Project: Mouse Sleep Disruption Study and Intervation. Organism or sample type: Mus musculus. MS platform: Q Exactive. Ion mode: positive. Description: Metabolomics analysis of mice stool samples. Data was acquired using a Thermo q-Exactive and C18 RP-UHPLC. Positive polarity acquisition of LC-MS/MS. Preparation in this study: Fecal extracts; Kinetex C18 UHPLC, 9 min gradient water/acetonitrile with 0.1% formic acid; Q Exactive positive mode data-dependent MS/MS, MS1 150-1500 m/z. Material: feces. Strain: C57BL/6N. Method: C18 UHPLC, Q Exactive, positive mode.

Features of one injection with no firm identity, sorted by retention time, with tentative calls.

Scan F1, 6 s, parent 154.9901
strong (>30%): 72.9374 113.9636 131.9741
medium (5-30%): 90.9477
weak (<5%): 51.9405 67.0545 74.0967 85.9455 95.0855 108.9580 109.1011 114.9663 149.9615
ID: Reads as inorganic or metal-containing ion.

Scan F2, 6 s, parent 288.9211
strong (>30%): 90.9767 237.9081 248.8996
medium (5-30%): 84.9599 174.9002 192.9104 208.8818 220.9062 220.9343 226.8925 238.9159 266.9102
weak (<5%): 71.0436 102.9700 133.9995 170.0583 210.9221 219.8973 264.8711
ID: Reads as inorganic or metal-containing ion.

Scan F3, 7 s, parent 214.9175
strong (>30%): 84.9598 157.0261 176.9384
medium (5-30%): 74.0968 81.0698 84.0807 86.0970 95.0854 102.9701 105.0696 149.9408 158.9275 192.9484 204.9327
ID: Reads as inorganic or metal-containing ion.

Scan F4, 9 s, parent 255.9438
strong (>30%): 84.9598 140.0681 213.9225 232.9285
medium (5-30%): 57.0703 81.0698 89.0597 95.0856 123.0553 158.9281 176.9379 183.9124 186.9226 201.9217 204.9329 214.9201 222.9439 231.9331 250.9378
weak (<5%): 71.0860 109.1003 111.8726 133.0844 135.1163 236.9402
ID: Reads as inorganic or metal-containing ion.

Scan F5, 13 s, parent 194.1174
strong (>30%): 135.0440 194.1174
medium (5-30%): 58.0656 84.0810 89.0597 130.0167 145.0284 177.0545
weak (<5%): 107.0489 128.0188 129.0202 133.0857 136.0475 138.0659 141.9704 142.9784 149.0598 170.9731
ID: Likely formula C11H15NO2 ([M+H]+, ion C11H16NO2+). A better scan would help confirm this.
Peak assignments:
- 194.1174 C11H16NO2+ (precursor)
- 149.0598 C9H9O2+ (loss of C2H7N)
- 135.0440 C8H7O2+ (loss of C3H9N)
- 107.0489 C7H7O+ (loss of C4H9NO)
- 84.0810 C5H10N+ (loss of C6H6O2)
- 58.0656 C3H8N+ (loss of C8H8O2)

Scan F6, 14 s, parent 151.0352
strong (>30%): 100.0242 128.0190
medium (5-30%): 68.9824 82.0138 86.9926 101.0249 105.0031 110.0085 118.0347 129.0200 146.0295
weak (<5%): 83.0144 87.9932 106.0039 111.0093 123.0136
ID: Likely magnesium adduct ion: MgC5H7N2O2+.

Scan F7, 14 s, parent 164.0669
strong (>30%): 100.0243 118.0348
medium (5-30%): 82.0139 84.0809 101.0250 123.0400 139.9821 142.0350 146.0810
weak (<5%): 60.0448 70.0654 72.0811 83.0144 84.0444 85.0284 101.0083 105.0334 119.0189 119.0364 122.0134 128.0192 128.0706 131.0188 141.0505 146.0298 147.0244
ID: Likely magnesium adduct ion: MgC6H10N3O+.

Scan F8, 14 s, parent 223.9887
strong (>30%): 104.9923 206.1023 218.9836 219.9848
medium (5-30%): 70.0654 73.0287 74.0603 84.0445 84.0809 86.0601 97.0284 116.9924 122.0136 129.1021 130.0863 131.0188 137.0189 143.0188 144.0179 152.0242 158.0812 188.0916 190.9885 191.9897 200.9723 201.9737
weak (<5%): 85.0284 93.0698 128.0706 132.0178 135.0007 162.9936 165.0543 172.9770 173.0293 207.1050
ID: Unknown.

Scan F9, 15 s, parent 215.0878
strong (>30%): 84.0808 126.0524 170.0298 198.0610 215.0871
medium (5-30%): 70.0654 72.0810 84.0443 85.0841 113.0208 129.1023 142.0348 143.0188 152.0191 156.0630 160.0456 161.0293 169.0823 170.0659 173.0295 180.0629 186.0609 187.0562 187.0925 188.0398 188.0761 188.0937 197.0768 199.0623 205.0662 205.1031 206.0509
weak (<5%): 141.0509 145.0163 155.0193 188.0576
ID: Precursor loses NH3 to 198.0610, H2O to 197.0768, CO to 187.0925, C2H7N to 170.0298.

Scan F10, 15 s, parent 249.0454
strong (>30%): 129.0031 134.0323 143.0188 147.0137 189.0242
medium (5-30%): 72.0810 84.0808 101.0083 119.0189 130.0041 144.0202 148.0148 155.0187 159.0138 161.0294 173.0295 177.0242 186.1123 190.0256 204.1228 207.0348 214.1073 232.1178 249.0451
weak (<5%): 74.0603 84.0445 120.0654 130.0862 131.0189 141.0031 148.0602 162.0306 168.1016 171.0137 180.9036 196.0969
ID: Precursor loses C2H4O2 to 189.0242. Tentative formulas, best first: C6H9N4O7+ (69% of fragment height).

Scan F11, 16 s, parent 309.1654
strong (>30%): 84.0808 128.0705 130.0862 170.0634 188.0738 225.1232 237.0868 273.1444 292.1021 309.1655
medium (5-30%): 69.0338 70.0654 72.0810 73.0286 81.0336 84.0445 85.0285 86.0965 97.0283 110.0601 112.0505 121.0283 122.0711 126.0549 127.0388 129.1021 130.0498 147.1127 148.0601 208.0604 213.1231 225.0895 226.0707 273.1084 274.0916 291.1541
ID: Tentatively fructosyl-lysine, NC(CCCCNCC(=O)C(O)C(O)C(O)CO)C(=O)O (C12H24N2O7, [M+H]+). A better scan would help confirm this.
Peak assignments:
- 309.1655 C12H25N2O7+ (precursor)
- 291.1541 C12H23N2O6+ (loss of H2O)
- 273.1444 C12H21N2O5+ (loss of 2 H2O)
- 225.1232 C11H17N2O3+ (loss of CH8O4)
- 213.1231 C10H17N2O3+ (loss of C2H8O4)
- 148.0601 C5H10NO4+ (loss of C7H15NO3)
- 147.1127 C6H15N2O2+ (loss of C6H10O5)
- 130.0862 C6H12NO2+ (loss of C6H13NO5)
- 130.0498 C5H8NO3+ (loss of C7H17NO4)
- 128.0705 C6H10NO2+ (loss of C6H15NO5)
- 127.0388 C6H7O3+ (loss of C6H18N2O4)
- 126.0549 C6H8NO2+ (loss of C6H17NO5)
- 121.0283 C7H5O2+ (loss of C5H20N2O5)
- 110.0601 C6H8NO+ (loss of C6H17NO6)
- 97.0283 C5H5O2+
- 86.0965 C5H12N+
- 85.0285 C4H5O2+
- 84.0808 C5H10N+
- 84.0445 C4H6NO+
- 81.0336 C5H5O+
- 73.0286 C3H5O2+
- 72.0810 C4H10N+
- 70.0654 C4H8N+
- 69.0338 C4H5O+
Structure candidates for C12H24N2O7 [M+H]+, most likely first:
- 0.56 fructosyl-lysine, NC(CCCCNCC(=O)C(O)C(O)C(O)CO)C(=O)O
- 0.03 NCCCCC(NCC1(O)OC(CO)C(O)C1O)C(=O)O
- 0.03 NCCCCC(NCC(=O)C(O)C(O)C(O)CO)C(=O)O
- 0.03 e-Fructoselysine, NC(CCCCNCC1(O)OC(CO)C(O)C1O)C(=O)O
- 0.35 something else

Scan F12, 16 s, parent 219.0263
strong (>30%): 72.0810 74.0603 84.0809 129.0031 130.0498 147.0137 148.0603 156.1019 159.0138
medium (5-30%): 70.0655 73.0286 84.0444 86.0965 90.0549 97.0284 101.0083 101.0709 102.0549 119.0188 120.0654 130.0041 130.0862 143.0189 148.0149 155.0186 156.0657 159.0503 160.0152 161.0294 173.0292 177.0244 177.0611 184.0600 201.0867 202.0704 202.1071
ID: Small ions: 130.0498 C5H8NO3+, 102.0549 C4H8NO2+, 90.0549 C3H8NO2+, 84.0444 C4H6NO+, 74.0603 C3H8NO+, 73.0286 C3H5O2+, 70.0655 C4H8N+. Commonly read as 84.0444 (glutamate or glutamine fragment), though other structures fit.

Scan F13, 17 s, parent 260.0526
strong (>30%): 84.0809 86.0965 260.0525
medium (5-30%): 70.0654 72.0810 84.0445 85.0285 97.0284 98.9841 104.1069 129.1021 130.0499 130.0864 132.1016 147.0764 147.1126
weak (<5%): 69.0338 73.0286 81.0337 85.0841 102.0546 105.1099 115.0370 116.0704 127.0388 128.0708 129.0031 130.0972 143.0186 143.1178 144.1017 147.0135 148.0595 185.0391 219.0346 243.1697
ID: Best ion formula, uncertain: C8H15KNO6+. This ion alone may not settle the call.
Peak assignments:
- 260.0525 C8H15KNO6+ (precursor)
- 148.0595 C5H10NO4+ (loss of C3H5KO2)
- 132.1016 C6H14NO2+ (loss of C2HKO4)
- 130.0864 C6H12NO2+ (loss of C2H3KO4)
- 130.0499 C5H8NO3+ (loss of C3H7KO3)
- 128.0708 C6H10NO2+ (loss of C2H5KO4)
- 127.0388 C6H7O3+ (loss of C2H8KNO3)
- 116.0704 C5H10NO2+ (loss of C3H5KO4)
- 104.1069 C5H14NO+ (loss of C3HKO5)
- 102.0546 C4H8NO2+ (loss of C4H7KO4)
- 98.9841 C2H4KO2+ (loss of C6H11NO4)
- 97.0284 C5H5O2+ (loss of C3H10KNO4)
- 86.0965 C5H12N+ (loss of C3H3KO6)
- 85.0285 C4H5O2+ (loss of C4H10KNO4)
- 84.0809 C5H10N+ (loss of C3H5KO6)
- 84.0445 C4H6NO+ (loss of C4H9KO5)
- 81.0337 C5H5O+ (loss of C3H10KNO5)
- 73.0286 C3H5O2+ (loss of C5H10KNO4)
- 72.0810 C4H10N+ (loss of C4H5KO6)
- 70.0654 C4H8N+ (loss of C4H7KO6)
- 69.0338 C4H5O+ (loss of C4H10KNO5)

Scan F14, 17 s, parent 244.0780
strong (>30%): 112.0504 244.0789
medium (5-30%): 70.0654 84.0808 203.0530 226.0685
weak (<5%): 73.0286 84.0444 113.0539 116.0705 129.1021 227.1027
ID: Likely formula C8H15NO6 ([M+Na]+, ion C8H15NNaO6+). Likely class: Organooxygen compounds.
Peak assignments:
- 244.0789 C8H15NNaO6+ (precursor)
- 226.0685 C8H13NNaO5+ (loss of H2O)
- 203.0530 C6H12NaO6+ (loss of C2H3N)
- 116.0705 C5H10NO2+ (loss of C3H5NaO4)
- 84.0808 C5H10N+ (loss of C3H5NaO6)
- 70.0654 C4H8N+ (loss of C4H7NaO6)
Structure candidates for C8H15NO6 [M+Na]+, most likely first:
- 0.21 N-Acetyl-D-Mannosamine, CC(=O)NC(C=O)C(O)C(O)C(O)CO
- 0.11 N-acetylglucosamine, CC(=O)NC1C(O)OC(CO)C(O)C1O
- 0.68 something else

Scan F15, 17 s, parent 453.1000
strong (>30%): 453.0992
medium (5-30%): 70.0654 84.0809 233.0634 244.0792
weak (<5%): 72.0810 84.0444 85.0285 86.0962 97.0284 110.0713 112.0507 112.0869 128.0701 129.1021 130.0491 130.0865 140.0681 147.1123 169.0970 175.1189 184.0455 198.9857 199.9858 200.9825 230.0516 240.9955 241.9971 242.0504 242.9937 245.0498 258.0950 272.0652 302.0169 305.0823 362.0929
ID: Small ions: 147.1123 C6H15N2O2+, 86.0962 C5H12N+, 85.0285 C4H5O2+, 84.0809 C5H10N+, 84.0444 C4H6NO+, 72.0810 C4H10N+, 70.0654 C4H8N+. Commonly read as 86.0962 (leucine or isoleucine immonium), 84.0809 (lysine or pipecolate immonium), 84.0444 (glutamate or glutamine fragment), though other structures fit.

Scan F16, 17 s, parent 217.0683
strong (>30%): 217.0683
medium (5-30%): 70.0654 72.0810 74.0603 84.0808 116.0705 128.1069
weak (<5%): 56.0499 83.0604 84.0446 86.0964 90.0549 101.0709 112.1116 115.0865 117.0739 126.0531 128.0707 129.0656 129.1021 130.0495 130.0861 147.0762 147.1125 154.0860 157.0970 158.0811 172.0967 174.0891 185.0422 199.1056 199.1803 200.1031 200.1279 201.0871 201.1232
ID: Small ions: 147.0762 C5H11N2O3+, 101.0709 C4H9N2O+, 84.0446 C4H6NO+, 83.0604 C4H7N2+, 74.0603 C3H8NO+, 70.0654 C4H8N+, 56.0499 C3H6N+. Commonly read as 84.0446 (glutamate or glutamine fragment), 70.0654 (proline immonium), though other structures fit.
